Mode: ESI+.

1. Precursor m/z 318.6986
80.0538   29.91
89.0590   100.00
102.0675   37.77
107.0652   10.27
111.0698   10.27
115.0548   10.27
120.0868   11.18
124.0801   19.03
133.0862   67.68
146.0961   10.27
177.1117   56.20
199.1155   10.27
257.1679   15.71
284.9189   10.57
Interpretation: Low-mass fragments fit 115.0548 C9H7+, 89.0590 C4H9O2+. Commonly read as 89.0590 (polyethylene glycol unit), though other structures fit. RT 185 s.

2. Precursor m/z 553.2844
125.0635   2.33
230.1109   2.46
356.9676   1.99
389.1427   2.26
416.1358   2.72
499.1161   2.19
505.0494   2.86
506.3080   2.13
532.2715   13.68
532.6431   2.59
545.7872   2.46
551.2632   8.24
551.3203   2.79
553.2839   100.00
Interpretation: Tentative composition C23H46NaO13+. This ion alone may not settle the call. RT 185 s.

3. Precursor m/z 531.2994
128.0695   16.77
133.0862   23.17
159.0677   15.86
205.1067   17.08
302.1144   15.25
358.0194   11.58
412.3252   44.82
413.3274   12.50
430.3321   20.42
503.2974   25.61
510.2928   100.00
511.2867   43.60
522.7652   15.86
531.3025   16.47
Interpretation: Composition C23H47O13+; not identified further. This scan alone may not settle the call. Some main peaks are unassigned, so the spectrum may be mixed. RT 185 s.

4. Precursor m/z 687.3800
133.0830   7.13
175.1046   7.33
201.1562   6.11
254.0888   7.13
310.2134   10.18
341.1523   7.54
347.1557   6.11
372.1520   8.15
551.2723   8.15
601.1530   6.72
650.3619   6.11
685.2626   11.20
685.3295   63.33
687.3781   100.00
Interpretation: Tentative composition C29H60NaO16+. This ion alone may not settle the call. RT 185 s.

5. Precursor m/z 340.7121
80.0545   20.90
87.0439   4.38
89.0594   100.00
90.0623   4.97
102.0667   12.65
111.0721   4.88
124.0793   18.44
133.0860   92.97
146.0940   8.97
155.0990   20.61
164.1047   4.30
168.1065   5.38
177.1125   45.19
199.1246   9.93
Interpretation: Low-mass fragments fit 133.0860 C6H13O3+, 89.0594 C4H9O2+. Commonly read as 133.0860 (polyethylene glycol unit), 89.0594 (polyethylene glycol unit), though other structures fit. RT 187 s.

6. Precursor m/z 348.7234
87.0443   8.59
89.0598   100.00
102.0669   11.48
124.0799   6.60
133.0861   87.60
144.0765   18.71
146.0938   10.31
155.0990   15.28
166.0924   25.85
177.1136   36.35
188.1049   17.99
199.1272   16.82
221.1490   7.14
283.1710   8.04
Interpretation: Low-mass fragments fit 133.0861 C6H13O3+, 89.0598 C4H9O2+, 87.0443 C4H7O2+. Commonly read as 133.0861 (polyethylene glycol unit), 89.0598 (polyethylene glycol unit), though other structures fit. RT 187 s.

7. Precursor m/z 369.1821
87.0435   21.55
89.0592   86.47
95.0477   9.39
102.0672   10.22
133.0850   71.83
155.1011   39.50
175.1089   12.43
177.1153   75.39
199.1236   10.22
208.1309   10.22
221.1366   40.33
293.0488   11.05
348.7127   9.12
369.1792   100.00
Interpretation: Likely formula C21H24N2O4 ([M+H]+, ion C21H25N2O4+). This scan alone may not settle the call. RT 189 s.
Fragment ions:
369.1792 = C21H25N2O4+ (precursor)
199.1236 = C13H15N2+ loss of C8H10O4
177.1153 = C11H15NO+•
87.0435 = C4H7O2+

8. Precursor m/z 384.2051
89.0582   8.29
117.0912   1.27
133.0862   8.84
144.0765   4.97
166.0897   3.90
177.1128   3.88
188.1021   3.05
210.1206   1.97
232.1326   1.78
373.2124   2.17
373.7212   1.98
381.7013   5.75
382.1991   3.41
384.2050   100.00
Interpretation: Low-mass fragments fit 133.0862 C6H13O3+, 117.0912 C6H13O2+. Commonly read as 133.0862 (polyethylene glycol unit), though other structures fit. RT 190 s.

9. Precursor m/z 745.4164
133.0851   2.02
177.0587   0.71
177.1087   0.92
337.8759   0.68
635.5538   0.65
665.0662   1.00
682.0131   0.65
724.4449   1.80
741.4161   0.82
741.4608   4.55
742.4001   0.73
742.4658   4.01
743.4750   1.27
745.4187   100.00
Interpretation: Tentative composition C32H66NaO17+. This scan alone may not settle the call. RT 191 s.

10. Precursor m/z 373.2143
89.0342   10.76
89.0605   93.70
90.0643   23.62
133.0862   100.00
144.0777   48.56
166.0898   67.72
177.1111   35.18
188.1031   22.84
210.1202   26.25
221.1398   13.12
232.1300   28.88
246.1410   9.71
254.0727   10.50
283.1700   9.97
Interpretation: Probably not a sample metabolite as such: magnesium adduct ion, MgC11H33N4O8+. RT 192 s.

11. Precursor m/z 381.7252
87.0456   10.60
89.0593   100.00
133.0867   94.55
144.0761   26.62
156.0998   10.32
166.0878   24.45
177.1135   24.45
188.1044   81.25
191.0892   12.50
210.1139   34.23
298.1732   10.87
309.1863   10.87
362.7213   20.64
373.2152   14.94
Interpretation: Low-mass fragments fit 144.0761 C5H10N3O2+, 89.0593 C4H9O2+. Commonly read as 89.0593 (polyethylene glycol unit), though other structures fit. RT 192 s.

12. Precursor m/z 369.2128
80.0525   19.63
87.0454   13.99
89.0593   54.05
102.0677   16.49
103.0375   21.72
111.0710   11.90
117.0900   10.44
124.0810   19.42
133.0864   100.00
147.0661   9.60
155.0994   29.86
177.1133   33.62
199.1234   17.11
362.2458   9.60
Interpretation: Low-mass fragments fit 133.0864 C6H13O3+, 89.0593 C4H9O2+. Commonly read as 133.0864 (polyethylene glycol unit), 89.0593 (polyethylene glycol unit), though other structures fit. RT 192 s.

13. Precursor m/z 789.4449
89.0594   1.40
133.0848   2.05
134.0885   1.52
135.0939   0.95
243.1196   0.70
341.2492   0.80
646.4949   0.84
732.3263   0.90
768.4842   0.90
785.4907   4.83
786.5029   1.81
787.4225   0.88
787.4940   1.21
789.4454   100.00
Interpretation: Tentative composition C34H70NaO18+. This ion alone may not settle the call. RT 193 s.

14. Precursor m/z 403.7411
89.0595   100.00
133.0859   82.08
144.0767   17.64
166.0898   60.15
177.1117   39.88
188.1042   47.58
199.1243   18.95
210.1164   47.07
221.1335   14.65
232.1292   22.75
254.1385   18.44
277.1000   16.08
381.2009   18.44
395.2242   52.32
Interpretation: Low-mass fragments fit 133.0859 C6H13O3+, 89.0595 C4H9O2+. Commonly read as 133.0859 (polyethylene glycol unit), 89.0595 (polyethylene glycol unit), though other structures fit. RT 193 s.

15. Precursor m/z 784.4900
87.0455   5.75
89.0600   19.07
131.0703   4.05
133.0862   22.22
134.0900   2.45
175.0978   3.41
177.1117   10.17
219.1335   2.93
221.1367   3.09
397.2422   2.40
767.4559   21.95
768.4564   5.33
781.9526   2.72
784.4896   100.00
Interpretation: Likely HO-PEG17-OH, OCCOCCOCCOCCOCCOCCOCCOCCOCCOCCOCCOCCOCCOCCOCCOCCOCCO (C34H70O18, [M+NH4]+). Class: Organooxygen compounds. RT 194 s.
Possible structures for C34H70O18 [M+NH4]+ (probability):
HO-PEG17-OH, OCCOCCOCCOCCOCCOCCOCCOCCOCCOCCOCCOCCOCCOCCOCCOCCOCCO, p=0.77
none of these, p=0.23
Fragment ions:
784.4896 = C34H74NO18+ (precursor)
397.2422 = C18H37O9+ (piece *CCOCCOCCOCCOCCOCCOCCOCCOCCO)
221.1367 = C10H21O5+ (piece *CCOCCOCCOCCOCCO)
177.1117 = C8H17O4+ (piece *CCOCCOCCOCCO)
175.0978 = C11H13NO+•
133.0862 = C6H13O3+ (piece *CCOCCOCCO)
131.0703 = C6H11O3+
89.0600 = C4H9O2+ (piece *CCOCCO)

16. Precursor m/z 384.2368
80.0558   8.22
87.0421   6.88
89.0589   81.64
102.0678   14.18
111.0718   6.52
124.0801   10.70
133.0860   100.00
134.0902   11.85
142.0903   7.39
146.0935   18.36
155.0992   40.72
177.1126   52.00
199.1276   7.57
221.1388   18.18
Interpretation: Tentative composition C20H34NO6+. This scan alone may not settle the call. RT 194 s.
Fragment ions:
221.1388 = C10H21O5+ loss of C10H13NO
177.1126 = C8H17O4+
133.0860 = C6H13O3+
89.0589 = C4H9O2+

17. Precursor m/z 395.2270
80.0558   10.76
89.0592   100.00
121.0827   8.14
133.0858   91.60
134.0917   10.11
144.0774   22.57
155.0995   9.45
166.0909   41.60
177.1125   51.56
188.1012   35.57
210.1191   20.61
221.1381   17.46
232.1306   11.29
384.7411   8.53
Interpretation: Low-mass fragments fit 89.0592 C4H9O2+. Commonly read as 89.0592 (polyethylene glycol unit), though other structures fit. RT 194 s.

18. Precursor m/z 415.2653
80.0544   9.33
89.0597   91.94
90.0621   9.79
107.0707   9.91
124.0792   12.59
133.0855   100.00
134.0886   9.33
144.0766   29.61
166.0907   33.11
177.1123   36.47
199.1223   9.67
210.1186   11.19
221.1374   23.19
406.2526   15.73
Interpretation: Low-mass fragments fit 107.0707 C4H11O3+, 89.0597 C4H9O2+. Commonly read as 89.0597 (polyethylene glycol unit), though other structures fit. RT 197 s.

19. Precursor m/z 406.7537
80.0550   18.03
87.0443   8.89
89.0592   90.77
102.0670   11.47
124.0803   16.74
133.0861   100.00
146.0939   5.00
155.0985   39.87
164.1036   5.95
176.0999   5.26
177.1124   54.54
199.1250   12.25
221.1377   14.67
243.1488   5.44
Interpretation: Low-mass fragments fit 133.0861 C6H13O3+, 89.0592 C4H9O2+, 87.0443 C4H7O2+. Commonly read as 133.0861 (polyethylene glycol unit), 89.0592 (polyethylene glycol unit), though other structures fit. RT 197 s.

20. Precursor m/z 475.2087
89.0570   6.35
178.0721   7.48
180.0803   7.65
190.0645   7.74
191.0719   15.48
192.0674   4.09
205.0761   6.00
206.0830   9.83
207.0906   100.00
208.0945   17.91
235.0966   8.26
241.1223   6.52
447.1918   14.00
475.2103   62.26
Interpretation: Tentative composition C25H27N6O4+. RT 198 s.
Possible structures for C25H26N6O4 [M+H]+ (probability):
CCCCc1nc(CO)c(CC(=O)O)c(=O)n1Cc1ccc(-c2ccccc2-c2nn[nH]n2)cc1 (in silico), p=0.05
CCCCc1c(C(=O)O)n(C(=O)CC)c(=O)n1Cc1ccc(-c2ccccc2-c2nn[nH]n2)cc1, p=0.04
CCCC(=O)n1c(C(=O)O)c(CCC)n(Cc2ccc(-c3ccccc3-c3nn[nH]n3)cc2)c1=O, p=0.04
none of these, p=0.87
Fragment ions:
475.2103 = C25H27N6O4+ (precursor)
447.1918 = C24H25N5O4+•
241.1223 = C16H17O2+
207.0906 = C14H11N2+
205.0761 = C14H9N2+
191.0719 = C14H9N+•
190.0645 = C14H8N+
180.0803 = C13H10N+
178.0721 = C7H8N5O+

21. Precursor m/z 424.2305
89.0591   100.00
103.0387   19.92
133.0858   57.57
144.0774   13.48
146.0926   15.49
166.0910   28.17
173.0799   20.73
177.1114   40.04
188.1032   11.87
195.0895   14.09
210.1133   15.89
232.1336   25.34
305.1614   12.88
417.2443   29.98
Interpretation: Probably not a sample metabolite as such: magnesium adduct ion, MgC16H37N4O5Cl+. RT 198 s.

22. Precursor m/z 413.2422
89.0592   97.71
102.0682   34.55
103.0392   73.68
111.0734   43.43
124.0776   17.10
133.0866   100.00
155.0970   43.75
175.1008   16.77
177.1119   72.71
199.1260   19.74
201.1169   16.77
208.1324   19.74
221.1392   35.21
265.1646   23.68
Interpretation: Probably not a sample metabolite as such: magnesium adduct ion, MgC15H39N3O6S+. RT 198 s.

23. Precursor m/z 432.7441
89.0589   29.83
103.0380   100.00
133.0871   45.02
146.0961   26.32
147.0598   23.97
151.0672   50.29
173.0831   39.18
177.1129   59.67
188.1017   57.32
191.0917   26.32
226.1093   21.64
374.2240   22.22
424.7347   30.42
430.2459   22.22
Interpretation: Low-mass fragments fit 146.0961 C10H12N+, 103.0380 C4H7O3+, 89.0589 C4H9O2+. Commonly read as 89.0589 (polyethylene glycol unit), though other structures fit. RT 198 s.

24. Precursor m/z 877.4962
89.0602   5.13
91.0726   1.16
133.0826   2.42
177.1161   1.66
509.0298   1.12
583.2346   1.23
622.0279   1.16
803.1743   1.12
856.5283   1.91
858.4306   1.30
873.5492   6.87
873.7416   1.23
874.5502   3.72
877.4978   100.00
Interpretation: Tentative composition C38H78NaO20+. This ion alone may not settle the call. RT 199 s.

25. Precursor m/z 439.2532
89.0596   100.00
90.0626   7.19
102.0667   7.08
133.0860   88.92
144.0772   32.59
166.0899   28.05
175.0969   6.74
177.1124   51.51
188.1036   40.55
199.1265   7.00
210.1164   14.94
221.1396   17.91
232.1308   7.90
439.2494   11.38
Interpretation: Low-mass fragments fit 133.0860 C6H13O3+, 89.0596 C4H9O2+. Commonly read as 133.0860 (polyethylene glycol unit), 89.0596 (polyethylene glycol unit), though other structures fit. RT 199 s.

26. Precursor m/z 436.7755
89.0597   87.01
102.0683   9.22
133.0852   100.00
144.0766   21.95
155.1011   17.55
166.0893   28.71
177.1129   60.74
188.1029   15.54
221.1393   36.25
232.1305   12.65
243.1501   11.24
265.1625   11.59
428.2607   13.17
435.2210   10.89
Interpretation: Low-mass fragments fit 89.0597 C4H9O2+. Commonly read as 89.0597 (polyethylene glycol unit), though other structures fit. RT 200 s.

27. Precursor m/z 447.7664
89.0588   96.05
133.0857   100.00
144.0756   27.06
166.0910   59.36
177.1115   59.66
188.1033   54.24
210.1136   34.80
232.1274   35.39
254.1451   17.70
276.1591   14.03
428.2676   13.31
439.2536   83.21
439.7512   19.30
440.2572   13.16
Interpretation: Low-mass fragments fit 144.0756 C5H10N3O2+, 89.0588 C4H9O2+. Commonly read as 89.0588 (polyethylene glycol unit), though other structures fit. RT 200 s.

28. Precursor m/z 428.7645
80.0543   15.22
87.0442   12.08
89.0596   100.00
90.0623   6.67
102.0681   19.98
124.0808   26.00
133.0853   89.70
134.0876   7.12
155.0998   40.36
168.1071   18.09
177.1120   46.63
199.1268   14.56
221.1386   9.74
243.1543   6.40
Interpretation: Low-mass fragments fit 89.0596 C4H9O2+, 87.0442 C4H7O2+. Commonly read as 89.0596 (polyethylene glycol unit), though other structures fit. RT 200 s.

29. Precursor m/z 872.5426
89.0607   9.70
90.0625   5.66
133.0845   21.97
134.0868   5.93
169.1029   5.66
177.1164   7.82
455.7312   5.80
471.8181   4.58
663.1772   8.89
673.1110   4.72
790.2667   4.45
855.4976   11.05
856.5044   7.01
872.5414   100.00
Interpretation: Tentative composition C38H82NO20+. This scan alone may not settle the call. RT 200 s.

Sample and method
Organism or sample type: Homo sapiens
Mass spectrometer: maXis
Study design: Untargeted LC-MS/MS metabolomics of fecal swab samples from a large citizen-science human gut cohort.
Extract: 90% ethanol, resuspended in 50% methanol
Clinical group: unhealthy (not otherwise specified)
Material: feces
Study: AmericanGut3K dataset
